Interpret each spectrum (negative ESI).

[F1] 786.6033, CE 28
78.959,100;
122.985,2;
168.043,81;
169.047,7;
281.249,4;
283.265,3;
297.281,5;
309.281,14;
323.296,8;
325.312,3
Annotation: Tentative composition C44H85NO8P-. Class: Glycerophospholipids. (p = 0.74). RT = 9.3 min.
Peaks: 323.296 C21H39O2-; 309.281 C20H37O2-; 297.281 C19H37O2-; 168.043 C4H11NO4P-; 78.959 O3P-

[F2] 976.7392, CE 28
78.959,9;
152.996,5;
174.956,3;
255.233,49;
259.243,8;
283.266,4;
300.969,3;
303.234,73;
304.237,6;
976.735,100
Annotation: Ion C57H103NO9P-, likely [M-H]- of C57H104NO9P; structure open. Class: Glycerophospholipids. (p = 0.98). RT = 9.3 min.
Peaks: 976.735 C57H103NO9P- precursor; 303.234 C20H31O2-; 283.266 C18H35O2-; 259.243 C19H31-; 255.233 C16H31O2-; 152.996 C3H6O5P-; 78.959 O3P-
Ranked candidates for C57H104NO9P [M-H]-: CCCCCC=CCC=CCC=CCC=CCCCC(=O)OC(COC(=O)CCCCCCCCCCCCCCC)COP(=O)(O)OCCNC(=O)CCCCCCCCCCCCCCC (30%); CCC=CCC=CCC=CCC=CCCCCCCC(=O)OCC(COP(=O)(O)OCCNC(=O)CCCCCCCCCCCCCCC)OC(=O)CCCCCCCCCCCCCCC (13%); not listed (57%)

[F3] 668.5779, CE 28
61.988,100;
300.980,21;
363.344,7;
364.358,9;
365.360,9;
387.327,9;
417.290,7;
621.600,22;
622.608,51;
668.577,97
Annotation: Tentative composition C41H79ClNO3-. This ion alone may not settle the call. (p = 0.61). RT = 9.3 min.
Peaks: 668.577 C41H79ClNO3- precursor; 364.358 C24H46NO-

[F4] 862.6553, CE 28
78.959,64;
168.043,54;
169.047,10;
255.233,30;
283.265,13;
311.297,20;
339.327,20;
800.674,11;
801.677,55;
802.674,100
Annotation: Tentative composition C47H93NO10P-. (p = 0.67). RT = 9.3 min.
Peaks: 339.327 C22H43O2-; 311.297 C20H39O2-; 283.265 C18H35O2-; 255.233 C16H31O2-; 168.043 C4H11NO4P-; 78.959 O3P-

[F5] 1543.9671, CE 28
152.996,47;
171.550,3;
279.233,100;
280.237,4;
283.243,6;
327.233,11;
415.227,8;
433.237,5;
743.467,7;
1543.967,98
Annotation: Ion C89H141O17P2-, likely [M-H]- of C89H142O17P2; structure open. Class: Glycerophospholipids. (p = 0.73). RT = 9.4 min.
Peaks: 1543.967 C89H141O17P2- precursor; 433.237 C21H38O7P-; 415.227 C21H36O6P-; 327.233 C22H31O2-; 283.243 C21H31-; 279.233 C18H31O2-; 152.996 C3H6O5P-

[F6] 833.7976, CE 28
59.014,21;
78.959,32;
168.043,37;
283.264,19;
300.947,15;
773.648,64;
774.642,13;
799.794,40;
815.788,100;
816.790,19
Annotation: Losses from the precursor: H2O to 815.788. Small ions: 59.014 C2H3O2-. RT = 9.4 min

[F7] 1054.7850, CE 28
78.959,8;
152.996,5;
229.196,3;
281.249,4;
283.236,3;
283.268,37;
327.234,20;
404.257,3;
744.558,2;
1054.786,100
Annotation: Ion C63H109NO9P-, likely [M-H]- of C63H110NO9P; structure open. Class: Glycerophospholipids. (p = 0.90). RT = 9.4 min.
Peaks: 1054.786 C63H109NO9P- precursor; 404.257 C20H39NO5P-; 327.234 C22H31O2-; 281.249 C18H33O2-; 229.196 C17H25-; 152.996 C3H6O5P-; 78.959 O3P-
Ranked candidates for C63H110NO9P [M-H]-: CCC=CCC=CCC=CCC=CCC=CCC=CCCC(=O)OC(COC(=O)CCCCCCCCCCCCCCCCC)COP(=O)(O)OCCNC(=O)CCCCCCCCCC=CCCCCCC (43%); CCC=CCC=CCC=CCC=CCC=CCC=CCCC(=O)OCC(COP(=O)(O)OCCNC(=O)CCCCCCCC=CCCCCCCCC)OC(=O)CCCCCCCCCCCCCCCCC (10%); not listed (47%)

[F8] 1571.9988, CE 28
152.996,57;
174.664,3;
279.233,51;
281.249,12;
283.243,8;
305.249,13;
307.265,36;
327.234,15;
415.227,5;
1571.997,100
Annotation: Tentative composition C91H145O17P2-. Class: Glycerophospholipids. (p = 0.59). RT = 9.5 min.
Peaks: 1571.997 C91H145O17P2- precursor; 415.227 C21H36O6P-; 327.234 C22H31O2-; 307.265 C20H35O2-; 305.249 C20H33O2-; 283.243 C21H31-; 281.249 C18H33O2-; 279.233 C18H31O2-; 152.996 C3H6O5P-

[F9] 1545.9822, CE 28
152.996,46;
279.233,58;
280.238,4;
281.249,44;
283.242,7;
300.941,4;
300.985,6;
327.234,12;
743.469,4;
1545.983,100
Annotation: Tentative composition C89H143O17P2-. (p = 0.51). RT = 9.5 min.
Peaks: 1545.983 C89H143O17P2- precursor; 327.234 C22H31O2-; 281.249 C18H33O2-; 279.233 C18H31O2-; 152.996 C3H6O5P-

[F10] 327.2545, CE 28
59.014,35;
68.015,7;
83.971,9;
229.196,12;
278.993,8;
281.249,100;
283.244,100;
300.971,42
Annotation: Tentative composition C19H35O4-. This spectrum alone may not be enough to confirm it. (p = 0.84) The spectrum may be mixed. RT = 9.6 min.
Peaks: 281.249 C18H33O2- loss of CH2O2; 229.196 C17H25- loss of C2H10O4; 59.014 C2H3O2-

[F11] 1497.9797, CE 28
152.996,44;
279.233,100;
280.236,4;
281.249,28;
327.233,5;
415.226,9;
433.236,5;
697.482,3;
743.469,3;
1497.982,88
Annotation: Tentative composition C85H141O17P2-. The selected precursor is its M+2 isotope peak. (p = 0.55). RT = 9.6 min

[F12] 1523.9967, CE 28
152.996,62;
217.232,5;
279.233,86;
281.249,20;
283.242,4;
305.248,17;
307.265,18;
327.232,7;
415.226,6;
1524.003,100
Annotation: Tentative composition C87H145O17P2-. (p = 0.51). RT = 9.6 min.
Peaks: 1524.003 C87H145O17P2- precursor; 415.226 C21H36O6P-; 307.265 C20H35O2-; 305.248 C20H33O2-; 281.249 C18H33O2-; 279.233 C18H31O2-; 152.996 C3H6O5P-

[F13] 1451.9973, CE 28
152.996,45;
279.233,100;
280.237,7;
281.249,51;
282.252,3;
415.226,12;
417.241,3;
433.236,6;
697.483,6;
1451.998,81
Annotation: Tentative composition C81H145O17P2-. (p = 0.66). RT = 9.7 min.
Peaks: 1451.998 C81H145O17P2- precursor; 433.236 C21H38O7P-; 415.226 C21H36O6P-; 281.249 C18H33O2-; 279.233 C18H31O2-; 152.996 C3H6O5P-

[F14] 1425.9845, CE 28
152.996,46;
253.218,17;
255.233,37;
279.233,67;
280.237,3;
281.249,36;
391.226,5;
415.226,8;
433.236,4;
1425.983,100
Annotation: Tentative composition C79H143O17P2-. Class: Glycerophospholipids. (p = 0.69). RT = 9.8 min.
Peaks: 1425.983 C79H143O17P2- precursor; 433.236 C21H38O7P-; 415.226 C21H36O6P-; 391.226 C19H36O6P-; 281.249 C18H33O2-; 279.233 C18H31O2-; 255.233 C16H31O2-; 253.218 C16H29O2-; 152.996 C3H6O5P-

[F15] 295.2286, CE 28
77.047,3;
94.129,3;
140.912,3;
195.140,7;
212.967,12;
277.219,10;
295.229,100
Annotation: Ion formula C18H31O3-; adduct and structure open. RT = 9.9 min

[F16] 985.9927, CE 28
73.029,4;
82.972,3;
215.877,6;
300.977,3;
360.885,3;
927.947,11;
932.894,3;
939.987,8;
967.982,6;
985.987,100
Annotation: Losses from the precursor: H2O to 967.982, CH2O2 to 939.987. RT = 9.9 min

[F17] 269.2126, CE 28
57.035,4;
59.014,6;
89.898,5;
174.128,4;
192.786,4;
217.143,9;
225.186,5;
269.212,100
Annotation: Tentative composition C16H29O3-. The spectrum may be mixed. RT = 9.9 min

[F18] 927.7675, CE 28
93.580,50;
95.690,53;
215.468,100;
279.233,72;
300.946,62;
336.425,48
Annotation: Tentative composition C58H103O8-. A better scan would help confirm this. RT = 10.1 min

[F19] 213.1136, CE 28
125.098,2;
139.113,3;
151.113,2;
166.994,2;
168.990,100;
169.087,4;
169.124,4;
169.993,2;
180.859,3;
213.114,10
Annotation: Tentative composition C11H17O4-. This ion alone may not settle the call. Some main peaks are unassigned, so the spectrum may be mixed. The spectrum may be mixed. RT = 10.2 min

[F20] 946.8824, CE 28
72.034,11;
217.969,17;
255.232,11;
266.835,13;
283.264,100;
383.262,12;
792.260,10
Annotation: Tentative composition C60H116NO6-. (p = 0.80). RT = 10.3 min.
Peaks: 283.264 C18H35O2-; 255.232 C16H31O2-
Ranked candidates for C60H117NO6 [M-H]-: 2-[bis(2-octadecanoyloxyethyl)amino]ethyl octadecanoate, CCCCCCCCCCCCCCCCCC(=O)OCCN(CCOC(=O)CCCCCCCCCCCCCCCCC)CCOC(=O)CCCCCCCCCCCCCCCCC (42%); not listed (58%)

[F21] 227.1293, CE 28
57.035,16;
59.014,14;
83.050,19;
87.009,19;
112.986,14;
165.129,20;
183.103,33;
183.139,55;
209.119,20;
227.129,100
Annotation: Ion C12H19O4-, likely [M-H]- of C12H20O4; structure open. (p = 0.74) The spectrum may be mixed. RT = 10.4 min.
Peaks: 227.129 C12H19O4- precursor; 209.119 C12H17O3- loss of H2O; 183.139 C11H19O2- loss of CO2; 183.103 C10H15O3- loss of C2H4O; 165.129 C11H17O- loss of CH2O3; 87.009 C3H3O3-; 83.050 C5H7O-; 59.014 C2H3O2-; 57.035 C3H5O-

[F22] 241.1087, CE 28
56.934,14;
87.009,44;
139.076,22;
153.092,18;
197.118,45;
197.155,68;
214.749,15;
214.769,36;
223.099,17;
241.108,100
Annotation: Tentative composition C12H17O5-. The spectrum may be mixed. RT = 10.5 min

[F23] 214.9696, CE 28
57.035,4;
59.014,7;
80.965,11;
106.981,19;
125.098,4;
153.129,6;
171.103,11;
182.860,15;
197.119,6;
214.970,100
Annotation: Possibly a dimer of the ion at 106.981. The spectrum may be mixed. RT = 10.5 min

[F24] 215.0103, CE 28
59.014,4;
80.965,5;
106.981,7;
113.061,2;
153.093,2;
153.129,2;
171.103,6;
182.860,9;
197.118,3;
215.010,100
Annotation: Small ions: 59.014 C2H3O2-. The spectrum may be mixed. RT = 10.6 min

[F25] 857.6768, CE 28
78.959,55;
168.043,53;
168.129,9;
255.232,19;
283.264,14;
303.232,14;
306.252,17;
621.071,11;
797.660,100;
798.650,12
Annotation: Ion formula C48H94N2O8P-; adduct and structure open. Class: Sphingolipids. (p = 0.98) The spectrum may be mixed. RT = 10.6 min.
Peaks: 283.264 C18H35O2-; 168.043 C4H11NO4P-; 78.959 O3P-

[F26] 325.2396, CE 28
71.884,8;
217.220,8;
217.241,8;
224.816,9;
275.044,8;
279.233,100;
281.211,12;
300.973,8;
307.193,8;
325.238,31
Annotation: Tentative composition C19H33O4-. (p = 0.59) The spectrum may be mixed. RT = 10.9 min.
Peaks: 325.238 C19H33O4- precursor; 279.233 C18H31O2- loss of CH2O2

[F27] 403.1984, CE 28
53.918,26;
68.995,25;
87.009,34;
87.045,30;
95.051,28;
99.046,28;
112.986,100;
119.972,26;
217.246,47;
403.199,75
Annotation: Small ions: 99.046 C5H7O2-, 95.051 C6H7O-, 87.045 C4H7O2-, 87.009 C3H3O3-. The spectrum may be mixed. RT = 10.9 min

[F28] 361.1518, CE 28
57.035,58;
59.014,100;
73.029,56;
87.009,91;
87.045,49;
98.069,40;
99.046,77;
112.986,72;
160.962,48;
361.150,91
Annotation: Tentative composition C16H25O9-. (p = 0.50). RT = 11.1 min.
Peaks: 361.150 C16H25O9- precursor; 99.046 C5H7O2-; 87.045 C4H7O2-; 87.009 C3H3O3-; 73.029 C3H5O2-; 59.014 C2H3O2-; 57.035 C3H5O-

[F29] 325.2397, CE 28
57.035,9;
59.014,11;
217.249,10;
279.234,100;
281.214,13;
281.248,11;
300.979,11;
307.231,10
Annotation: Losses from the precursor: CH2O2 to 279.234. Ranked ion formulas (unconfirmed): C19H33O4- (score 0.92, explains 71%). Under C19H33O4-: fragments: 281.248 C18H33O2-, 281.214 C17H29O3-, 279.234 C18H31O2-, 59.014 C2H3O2-, 57.035 C3H5O-. The spectrum may be mixed. RT = 11.3 min

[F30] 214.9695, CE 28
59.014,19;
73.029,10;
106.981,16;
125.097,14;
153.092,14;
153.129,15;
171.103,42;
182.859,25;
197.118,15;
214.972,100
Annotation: No confident match or formula. The spectrum may be mixed. RT = 11.5 min

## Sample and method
Sample origin: Mus musculus
Mass spectrometer: Thermo Q Exactive HF hybrid Orbitrap
Study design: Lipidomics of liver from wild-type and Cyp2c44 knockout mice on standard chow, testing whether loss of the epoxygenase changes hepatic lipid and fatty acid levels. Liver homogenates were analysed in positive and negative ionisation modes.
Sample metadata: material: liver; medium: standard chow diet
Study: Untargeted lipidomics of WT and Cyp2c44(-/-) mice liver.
